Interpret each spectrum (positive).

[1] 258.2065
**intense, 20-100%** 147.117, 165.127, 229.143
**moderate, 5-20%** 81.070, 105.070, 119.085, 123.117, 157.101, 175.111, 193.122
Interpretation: Composition C14H28NO3+; not identified further. A better scan would help confirm this. Much of the strong signal is not assigned to this ion. RT 516 s.

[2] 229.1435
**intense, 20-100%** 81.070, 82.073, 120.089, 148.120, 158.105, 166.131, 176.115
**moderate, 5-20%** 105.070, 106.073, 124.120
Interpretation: C12H21O4+; most likely C12H20O4 as [M+H]+. No structure assigned. Much of the strong signal is not assigned to this ion. RT 516 s.

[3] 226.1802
**intense, 20-100%** 55.054 [C4H7+ (loss of C9H17NO2)], 69.070 [C5H9+ (loss of C8H15NO2)], 81.070 [C6H9+ (loss of C7H15NO2)], 83.085 [C6H11+ (loss of C7H13NO2)], 84.089, 95.085 [C7H11+ (loss of C6H13NO2)], 96.088, 97.101 [C7H13+ (loss of C6H11NO2)], 164.151, 181.178
Interpretation: Best ion formula, uncertain: C13H24NO2+. Estimated probability 0.60. RT 515 s.

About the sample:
MS platform: Orbitrap Fusion Lumos
Study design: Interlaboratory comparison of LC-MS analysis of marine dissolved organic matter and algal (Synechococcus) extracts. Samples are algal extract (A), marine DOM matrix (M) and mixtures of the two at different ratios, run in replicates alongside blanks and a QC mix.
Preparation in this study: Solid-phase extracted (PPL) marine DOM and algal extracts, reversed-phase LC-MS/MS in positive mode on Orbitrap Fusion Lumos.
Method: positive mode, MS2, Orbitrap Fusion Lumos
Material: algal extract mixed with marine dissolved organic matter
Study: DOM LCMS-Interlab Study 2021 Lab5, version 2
